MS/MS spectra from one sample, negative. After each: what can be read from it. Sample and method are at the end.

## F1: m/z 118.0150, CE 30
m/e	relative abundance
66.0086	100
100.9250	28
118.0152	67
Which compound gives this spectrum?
Ion formula C3H4NO4-; adduct and structure open. This scan alone may not settle the call. The spectrum may be mixed. Eluted at 9.6 min.

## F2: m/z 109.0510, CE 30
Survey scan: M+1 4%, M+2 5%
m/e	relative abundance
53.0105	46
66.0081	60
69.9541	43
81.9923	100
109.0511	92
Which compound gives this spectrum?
Ion formula probably C3H9O4-. This scan alone may not settle the call. Much of the strong signal is not assigned to this ion. Eluted at 9.6 min.

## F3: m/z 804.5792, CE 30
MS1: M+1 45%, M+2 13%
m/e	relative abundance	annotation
78.0654	4
150.9366	5
153.0086	5
165.0590	8
253.2187	8	C16H29O2-
255.2340	75	C16H31O2-
281.2496	100	C18H33O2-
311.1800	6	C17H28O3P-
344.9073	7
521.8898	8
649.6598	6
660.2204	7
701.0670	5
752.7195	5
What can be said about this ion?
Probably PC 34:1, C42H82NO8P, as [M+HCOO]-. Confidence 0.85. Eluted at 9.6 min.

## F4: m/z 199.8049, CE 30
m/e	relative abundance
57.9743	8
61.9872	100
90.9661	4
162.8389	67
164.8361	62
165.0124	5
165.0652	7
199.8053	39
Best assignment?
Reads as inorganic or metal-containing ion. Confidence 0.80. The spectrum may be mixed. Eluted at 9.6 min.

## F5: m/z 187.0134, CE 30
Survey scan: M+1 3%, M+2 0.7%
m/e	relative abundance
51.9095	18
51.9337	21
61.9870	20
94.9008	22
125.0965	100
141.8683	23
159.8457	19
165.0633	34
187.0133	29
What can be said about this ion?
Reads as inorganic or metal-containing ion. Confidence 0.65. Eluted at 9.6 min.

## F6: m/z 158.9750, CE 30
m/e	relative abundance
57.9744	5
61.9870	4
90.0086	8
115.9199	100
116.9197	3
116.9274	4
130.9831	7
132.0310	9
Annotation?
Reads as inorganic or metal-containing ion. Confidence 0.80. The spectrum may be mixed. Eluted at 9.6 min.

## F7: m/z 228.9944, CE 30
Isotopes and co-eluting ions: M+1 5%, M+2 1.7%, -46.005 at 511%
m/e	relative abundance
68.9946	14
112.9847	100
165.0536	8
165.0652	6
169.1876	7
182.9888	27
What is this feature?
Ion formula C4H3F6O4-; adduct and structure open. This ion alone may not settle the call. Eluted at 9.7 min.

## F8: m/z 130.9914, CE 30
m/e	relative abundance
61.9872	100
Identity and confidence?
Reads as inorganic or metal-containing ion. This scan alone may not settle the call. Confidence 0.72. Eluted at 9.7 min.

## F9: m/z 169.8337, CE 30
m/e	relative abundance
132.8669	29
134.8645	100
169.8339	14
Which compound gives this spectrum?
Reads as inorganic or metal-containing ion. This scan alone may not settle the call. Confidence 0.78. Eluted at 9.7 min.

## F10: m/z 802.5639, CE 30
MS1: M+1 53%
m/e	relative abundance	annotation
78.9586	15	O3P-
160.9996	18
165.0587	32	C12H7N-•
222.9102	20
253.2187	100	C16H29O2-
255.2338	19	C16H31O2-
281.2500	92	C18H33O2-
660.2287	35
788.1140	27
Annotation?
Ion formula probably C43H81NO10P-. Confidence 0.71. Eluted at 9.7 min.

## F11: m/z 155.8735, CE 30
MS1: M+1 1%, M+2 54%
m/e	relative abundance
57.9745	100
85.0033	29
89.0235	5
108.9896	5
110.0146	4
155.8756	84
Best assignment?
Reads as inorganic or metal-containing ion. This scan alone may not settle the call. Confidence 0.78. Eluted at 9.7 min.

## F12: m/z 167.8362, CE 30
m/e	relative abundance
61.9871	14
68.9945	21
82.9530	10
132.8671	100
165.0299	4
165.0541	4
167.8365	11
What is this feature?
Reads as inorganic or metal-containing ion. Confidence 0.80. Eluted at 9.7 min.

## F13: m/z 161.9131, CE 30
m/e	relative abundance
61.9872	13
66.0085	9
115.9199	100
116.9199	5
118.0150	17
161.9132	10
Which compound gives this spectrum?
Reads as inorganic or metal-containing ion. Confidence 0.80. Eluted at 9.7 min.

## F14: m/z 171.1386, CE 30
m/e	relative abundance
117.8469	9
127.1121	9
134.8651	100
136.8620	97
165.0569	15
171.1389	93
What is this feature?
Ion formula probably C10H19O2-. Much of the strong signal is not assigned to this ion. The spectrum may be mixed. Eluted at 9.7 min.

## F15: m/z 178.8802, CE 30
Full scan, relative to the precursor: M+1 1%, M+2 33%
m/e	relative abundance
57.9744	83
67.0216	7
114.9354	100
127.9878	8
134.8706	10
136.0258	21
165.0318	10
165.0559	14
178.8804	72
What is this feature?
Reads as inorganic or metal-containing ion. Confidence 0.80. Eluted at 9.7 min.

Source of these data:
Species: Homo sapiens
MS platform: Thermo Q Exactive Orbitrap
Sample metadata: time: 24 h; method: negative mode, reversed phase; material: cultured cells; strain: 5637 bladder cancer cell line; chromatography: Reversed phase; Acquity UPLC HSS T3 (150 x 2.1mm,1.8um); sample source: T24 cells
Title: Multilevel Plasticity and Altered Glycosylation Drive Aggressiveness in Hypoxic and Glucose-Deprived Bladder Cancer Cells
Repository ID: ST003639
